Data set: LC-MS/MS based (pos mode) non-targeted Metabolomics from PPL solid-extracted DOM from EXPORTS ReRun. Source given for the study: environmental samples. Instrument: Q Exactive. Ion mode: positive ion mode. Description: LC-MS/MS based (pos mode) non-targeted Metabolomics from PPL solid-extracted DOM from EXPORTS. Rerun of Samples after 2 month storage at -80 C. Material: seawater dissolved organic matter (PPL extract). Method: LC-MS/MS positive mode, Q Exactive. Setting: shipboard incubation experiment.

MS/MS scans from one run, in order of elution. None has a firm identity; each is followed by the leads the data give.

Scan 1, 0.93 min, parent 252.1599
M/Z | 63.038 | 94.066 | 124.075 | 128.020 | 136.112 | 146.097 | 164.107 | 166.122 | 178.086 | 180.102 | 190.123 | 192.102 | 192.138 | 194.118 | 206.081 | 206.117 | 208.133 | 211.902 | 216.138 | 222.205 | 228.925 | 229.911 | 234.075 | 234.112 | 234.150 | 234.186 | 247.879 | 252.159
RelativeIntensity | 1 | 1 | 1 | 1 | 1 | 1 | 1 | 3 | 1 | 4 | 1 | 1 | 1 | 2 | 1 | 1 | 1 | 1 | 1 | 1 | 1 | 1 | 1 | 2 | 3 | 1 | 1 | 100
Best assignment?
Best ion formula, uncertain: C14H22NO3+.
Peak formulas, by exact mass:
252.159 precursor
234.150 C14H20NO2+ loss of H2O
206.117 C12H16NO2+ loss of C2H6O
194.118 C11H16NO2+ loss of C3H6O
192.102 C11H14NO2+ loss of C3H8O
190.123 C12H16NO+ loss of C2H6O2
180.102 C10H14NO2+ loss of C4H8O
166.122 C10H16NO+ loss of C4H6O2
164.107 C10H14NO+ loss of C4H8O2
146.097 C10H12N+
136.112 C9H14N+
94.066 C6H8N+

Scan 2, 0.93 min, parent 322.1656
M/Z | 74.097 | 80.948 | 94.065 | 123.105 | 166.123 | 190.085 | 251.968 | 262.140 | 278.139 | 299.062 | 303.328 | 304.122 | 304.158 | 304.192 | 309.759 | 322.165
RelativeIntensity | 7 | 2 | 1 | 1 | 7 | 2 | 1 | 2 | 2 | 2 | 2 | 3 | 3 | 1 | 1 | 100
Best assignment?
Best ion formula, uncertain: C17H24NO5+. This scan alone may not settle the call.

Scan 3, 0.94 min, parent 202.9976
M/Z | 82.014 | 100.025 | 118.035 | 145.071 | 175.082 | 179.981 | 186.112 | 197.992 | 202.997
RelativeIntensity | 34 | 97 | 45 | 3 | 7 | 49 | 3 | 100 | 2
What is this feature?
Reads as magnesium adduct ion (MgC4H7N2O4S+).

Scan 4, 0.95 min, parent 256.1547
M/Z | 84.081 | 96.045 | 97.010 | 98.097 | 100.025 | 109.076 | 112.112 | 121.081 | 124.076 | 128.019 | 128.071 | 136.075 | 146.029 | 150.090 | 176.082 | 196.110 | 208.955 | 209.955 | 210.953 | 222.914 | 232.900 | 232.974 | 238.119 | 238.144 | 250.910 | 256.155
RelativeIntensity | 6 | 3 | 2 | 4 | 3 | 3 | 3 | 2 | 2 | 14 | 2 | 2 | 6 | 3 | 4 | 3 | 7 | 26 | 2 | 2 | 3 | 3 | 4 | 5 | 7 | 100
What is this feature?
Best ion formula, uncertain: C13H22NO4+. This scan alone may not settle the call.

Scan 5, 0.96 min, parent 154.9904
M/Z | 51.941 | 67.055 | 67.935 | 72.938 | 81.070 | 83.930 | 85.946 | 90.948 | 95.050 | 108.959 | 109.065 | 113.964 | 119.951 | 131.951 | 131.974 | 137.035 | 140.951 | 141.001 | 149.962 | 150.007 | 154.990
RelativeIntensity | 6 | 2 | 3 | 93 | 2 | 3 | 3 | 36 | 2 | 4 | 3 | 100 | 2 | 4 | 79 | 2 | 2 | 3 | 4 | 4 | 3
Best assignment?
Likely inorganic or metal-containing ion.

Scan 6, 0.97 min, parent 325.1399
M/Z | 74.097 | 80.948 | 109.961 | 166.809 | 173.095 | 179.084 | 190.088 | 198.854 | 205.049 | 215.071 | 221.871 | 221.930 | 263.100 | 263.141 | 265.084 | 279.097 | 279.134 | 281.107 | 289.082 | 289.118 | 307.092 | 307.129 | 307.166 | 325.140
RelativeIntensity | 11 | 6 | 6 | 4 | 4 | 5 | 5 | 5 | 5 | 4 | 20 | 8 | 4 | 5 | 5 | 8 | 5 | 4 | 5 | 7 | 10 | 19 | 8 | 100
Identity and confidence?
Best ion formula, uncertain: C15H21N2O6+. This scan alone may not settle the call.

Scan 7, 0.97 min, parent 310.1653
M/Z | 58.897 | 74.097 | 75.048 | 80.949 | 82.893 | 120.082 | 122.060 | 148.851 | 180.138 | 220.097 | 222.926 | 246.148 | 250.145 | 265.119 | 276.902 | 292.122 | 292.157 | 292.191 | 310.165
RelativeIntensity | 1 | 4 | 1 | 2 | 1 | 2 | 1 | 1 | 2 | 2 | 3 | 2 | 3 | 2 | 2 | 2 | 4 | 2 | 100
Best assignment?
Best ion formula, uncertain: C16H24NO5+. This scan alone may not settle the call.

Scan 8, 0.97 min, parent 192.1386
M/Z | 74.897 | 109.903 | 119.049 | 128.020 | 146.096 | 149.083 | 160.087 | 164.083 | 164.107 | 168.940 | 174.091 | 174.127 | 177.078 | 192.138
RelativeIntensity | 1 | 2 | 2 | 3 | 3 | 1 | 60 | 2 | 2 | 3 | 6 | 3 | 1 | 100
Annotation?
Best ion formula, uncertain: C12H18NO+.

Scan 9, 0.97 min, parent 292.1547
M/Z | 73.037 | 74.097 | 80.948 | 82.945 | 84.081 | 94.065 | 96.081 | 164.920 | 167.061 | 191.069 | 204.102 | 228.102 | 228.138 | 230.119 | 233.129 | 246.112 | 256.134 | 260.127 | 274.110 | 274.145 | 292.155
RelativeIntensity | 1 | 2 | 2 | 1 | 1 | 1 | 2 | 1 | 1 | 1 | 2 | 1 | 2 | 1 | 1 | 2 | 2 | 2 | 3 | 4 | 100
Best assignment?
Best ion formula, uncertain: C16H22NO4+.

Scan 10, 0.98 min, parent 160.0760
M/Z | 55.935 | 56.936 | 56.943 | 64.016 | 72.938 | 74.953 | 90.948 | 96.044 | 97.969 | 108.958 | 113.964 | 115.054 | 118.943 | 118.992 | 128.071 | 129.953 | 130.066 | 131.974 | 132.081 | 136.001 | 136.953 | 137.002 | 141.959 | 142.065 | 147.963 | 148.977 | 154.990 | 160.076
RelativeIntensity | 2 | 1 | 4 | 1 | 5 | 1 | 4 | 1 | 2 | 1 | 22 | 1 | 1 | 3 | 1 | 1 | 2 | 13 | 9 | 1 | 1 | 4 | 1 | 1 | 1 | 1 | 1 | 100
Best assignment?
Best ion formula, uncertain: C10H10NO+. The call may need more than this one scan.

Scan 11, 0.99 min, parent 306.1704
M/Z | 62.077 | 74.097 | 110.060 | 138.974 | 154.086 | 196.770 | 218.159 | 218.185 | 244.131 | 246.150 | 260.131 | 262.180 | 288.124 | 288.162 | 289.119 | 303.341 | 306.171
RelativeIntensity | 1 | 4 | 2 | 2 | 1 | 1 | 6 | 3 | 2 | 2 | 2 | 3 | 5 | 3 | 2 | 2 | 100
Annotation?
Best ion formula, uncertain: C17H24NO4+. This scan alone may not settle the call.

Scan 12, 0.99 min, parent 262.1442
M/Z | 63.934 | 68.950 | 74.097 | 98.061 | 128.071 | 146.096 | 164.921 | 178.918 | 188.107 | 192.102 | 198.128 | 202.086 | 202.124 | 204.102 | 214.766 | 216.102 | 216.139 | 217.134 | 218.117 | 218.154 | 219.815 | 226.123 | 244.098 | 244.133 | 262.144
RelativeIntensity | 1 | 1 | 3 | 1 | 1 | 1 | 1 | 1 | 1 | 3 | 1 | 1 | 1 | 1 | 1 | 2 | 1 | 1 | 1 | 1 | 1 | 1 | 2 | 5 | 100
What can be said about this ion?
Ion formula C15H20NO3+; adduct and structure open.
Peak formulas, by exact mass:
262.144 precursor
226.123 C15H16NO+ loss of 2 H2O
218.154 C14H20NO+ loss of CO2
216.139 C14H18NO+ loss of CH2O2
216.102 C13H14NO2+ loss of C2H6O
204.102 C12H14NO2+ loss of C3H6O
198.128 C14H16N+ loss of CH2O2 + H2O
192.102 C11H14NO2+ loss of C4H6O
188.107 C12H14NO+ loss of C3H6O2
128.071 C6H10NO2+
98.061 C5H8NO+
74.097 C4H12N+

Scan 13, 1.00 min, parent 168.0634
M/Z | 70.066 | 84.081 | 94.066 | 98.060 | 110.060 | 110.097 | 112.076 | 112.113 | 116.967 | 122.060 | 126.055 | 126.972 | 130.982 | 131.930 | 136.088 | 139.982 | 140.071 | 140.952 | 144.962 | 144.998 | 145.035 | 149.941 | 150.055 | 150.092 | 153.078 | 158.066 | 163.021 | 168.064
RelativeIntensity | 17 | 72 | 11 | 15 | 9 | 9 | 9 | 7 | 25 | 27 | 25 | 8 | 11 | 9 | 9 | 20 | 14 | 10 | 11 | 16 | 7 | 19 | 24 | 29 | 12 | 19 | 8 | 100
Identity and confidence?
Low-mass fragments fit 126.055 C6H8NO2+, 112.076 C6H10NO+, 98.060 C5H8NO+, 84.081 C5H10N+. Often a marker: 84.081 (lysine or pipecolate immonium); isomers are possible. Formula: undetermined. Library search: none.

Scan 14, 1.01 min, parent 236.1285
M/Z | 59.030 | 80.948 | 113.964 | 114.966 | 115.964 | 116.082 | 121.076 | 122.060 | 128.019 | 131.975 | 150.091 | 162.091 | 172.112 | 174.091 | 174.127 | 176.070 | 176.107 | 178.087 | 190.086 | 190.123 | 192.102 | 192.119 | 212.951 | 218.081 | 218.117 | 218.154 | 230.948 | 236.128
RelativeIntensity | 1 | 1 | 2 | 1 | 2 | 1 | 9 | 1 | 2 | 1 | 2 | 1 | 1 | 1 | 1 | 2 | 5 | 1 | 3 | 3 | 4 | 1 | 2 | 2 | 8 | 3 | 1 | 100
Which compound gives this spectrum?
Ion formula C13H18NO3+; adduct and structure open. This scan alone may not settle the call.

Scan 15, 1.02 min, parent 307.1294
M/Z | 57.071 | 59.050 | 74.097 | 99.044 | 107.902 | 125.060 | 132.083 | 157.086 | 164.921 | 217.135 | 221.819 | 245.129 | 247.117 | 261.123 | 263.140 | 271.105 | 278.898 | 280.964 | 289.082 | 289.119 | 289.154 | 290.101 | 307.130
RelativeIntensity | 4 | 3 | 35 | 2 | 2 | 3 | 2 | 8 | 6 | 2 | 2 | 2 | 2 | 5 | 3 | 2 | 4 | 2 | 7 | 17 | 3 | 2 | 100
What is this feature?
Best ion formula, uncertain: C15H19N2O5+. This scan alone may not settle the call.
Peak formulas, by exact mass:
307.130 precursor
289.119 C15H17N2O4+ loss of H2O
263.140 C14H19N2O3+ loss of CO2
245.129 C14H17N2O2+ loss of CH2O3
217.135 C13H17N2O+ loss of C2H2O4
157.086 C8H13O3+
125.060 C7H9O2+
99.044 C5H7O2+
74.097 C4H12N+
59.050 C3H7O+
57.071 C4H9+

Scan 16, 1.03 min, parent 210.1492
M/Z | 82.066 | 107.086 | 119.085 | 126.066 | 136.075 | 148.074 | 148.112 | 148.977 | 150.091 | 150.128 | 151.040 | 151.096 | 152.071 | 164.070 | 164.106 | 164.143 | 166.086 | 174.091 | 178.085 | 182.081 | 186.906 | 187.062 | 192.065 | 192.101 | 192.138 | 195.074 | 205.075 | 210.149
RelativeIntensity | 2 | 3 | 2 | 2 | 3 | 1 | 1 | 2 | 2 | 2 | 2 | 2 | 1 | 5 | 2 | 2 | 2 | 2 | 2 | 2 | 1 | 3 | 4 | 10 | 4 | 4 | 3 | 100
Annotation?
Ion formula C12H20NO2+; adduct and structure open. This scan alone may not settle the call.

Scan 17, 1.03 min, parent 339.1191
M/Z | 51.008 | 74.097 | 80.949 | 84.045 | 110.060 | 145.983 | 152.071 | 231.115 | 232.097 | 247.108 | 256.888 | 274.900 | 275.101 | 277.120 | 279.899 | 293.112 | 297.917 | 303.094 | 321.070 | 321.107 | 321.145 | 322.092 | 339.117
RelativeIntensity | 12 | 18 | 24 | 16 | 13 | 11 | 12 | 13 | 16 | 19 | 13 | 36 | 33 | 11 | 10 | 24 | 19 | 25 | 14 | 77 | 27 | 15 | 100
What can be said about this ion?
Best ion formula, uncertain: C15H19N2O7+. This scan alone may not settle the call.

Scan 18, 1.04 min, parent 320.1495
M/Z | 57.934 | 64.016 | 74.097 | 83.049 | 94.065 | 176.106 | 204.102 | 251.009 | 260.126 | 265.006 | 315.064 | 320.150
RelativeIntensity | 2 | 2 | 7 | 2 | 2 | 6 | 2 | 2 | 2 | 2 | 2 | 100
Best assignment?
Best ion formula, uncertain: C17H22NO5+.
Peak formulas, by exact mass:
320.150 precursor
204.102 C12H14NO2+
94.065 C6H8N+
83.049 C5H7O+
74.097 C4H12N+

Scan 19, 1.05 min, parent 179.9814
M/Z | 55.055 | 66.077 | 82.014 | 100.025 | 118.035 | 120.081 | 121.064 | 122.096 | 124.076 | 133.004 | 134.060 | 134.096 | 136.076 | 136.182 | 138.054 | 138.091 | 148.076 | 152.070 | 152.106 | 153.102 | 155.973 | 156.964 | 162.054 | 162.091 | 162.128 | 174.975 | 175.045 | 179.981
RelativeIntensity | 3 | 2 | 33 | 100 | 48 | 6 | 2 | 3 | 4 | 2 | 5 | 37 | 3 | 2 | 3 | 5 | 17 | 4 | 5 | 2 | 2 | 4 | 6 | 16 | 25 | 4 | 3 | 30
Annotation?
Neutral losses: SO3 to 100.025. Formula: undetermined. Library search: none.
